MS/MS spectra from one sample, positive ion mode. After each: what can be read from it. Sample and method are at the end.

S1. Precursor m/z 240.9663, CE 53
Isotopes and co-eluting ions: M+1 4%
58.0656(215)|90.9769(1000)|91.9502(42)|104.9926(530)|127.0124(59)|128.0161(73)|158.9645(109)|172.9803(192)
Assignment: Probably not a sample metabolite as such: salt cluster ion, C4H3O4F3Na3+. RT = 11.2 min

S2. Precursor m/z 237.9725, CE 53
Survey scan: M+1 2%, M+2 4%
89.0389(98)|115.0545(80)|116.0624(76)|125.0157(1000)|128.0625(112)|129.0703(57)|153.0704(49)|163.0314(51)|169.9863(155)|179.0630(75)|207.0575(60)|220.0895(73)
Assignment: Not annotated. RT = 11.2 min

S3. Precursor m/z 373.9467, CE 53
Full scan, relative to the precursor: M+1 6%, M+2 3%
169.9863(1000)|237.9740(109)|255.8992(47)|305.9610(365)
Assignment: Likely inorganic or metal-containing ion. A better scan would help confirm this. RT = 11.2 min

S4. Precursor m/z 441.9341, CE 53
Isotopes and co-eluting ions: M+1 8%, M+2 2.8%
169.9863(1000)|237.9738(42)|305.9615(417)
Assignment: Likely inorganic or metal-containing ion. RT = 11.2 min

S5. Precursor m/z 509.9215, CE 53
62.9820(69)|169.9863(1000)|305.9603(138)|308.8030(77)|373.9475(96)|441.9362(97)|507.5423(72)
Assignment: Likely inorganic or metal-containing ion. RT = 11.3 min

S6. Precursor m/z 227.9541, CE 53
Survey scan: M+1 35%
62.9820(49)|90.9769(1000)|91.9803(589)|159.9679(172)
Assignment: Likely inorganic or metal-containing ion. RT = 11.2 min

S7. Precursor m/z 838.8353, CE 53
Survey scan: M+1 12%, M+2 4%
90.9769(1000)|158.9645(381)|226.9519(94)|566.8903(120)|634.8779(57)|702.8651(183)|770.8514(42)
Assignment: Probably not a sample metabolite as such: salt cluster ion, C12H8O20F6Na11+. RT = 11.2 min

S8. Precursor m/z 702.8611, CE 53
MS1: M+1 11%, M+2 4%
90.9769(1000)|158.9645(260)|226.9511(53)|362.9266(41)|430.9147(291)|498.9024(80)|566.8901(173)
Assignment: Probably not a sample metabolite as such: salt cluster ion, C10H10O20Na11+. RT = 11.2 min

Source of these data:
Species: Rattus norvegicus
Instrument: Thermo Q Exactive Orbitrap
Sample: treatment: vehicle (saline); health: chronic social isolation (depression model); time: 3 weeks treatment; material: serum; group: Chronic social isolation; chromatography: HILIC; SeQuant ZIC-HILIC (150 x 2.1mm,5um)
Data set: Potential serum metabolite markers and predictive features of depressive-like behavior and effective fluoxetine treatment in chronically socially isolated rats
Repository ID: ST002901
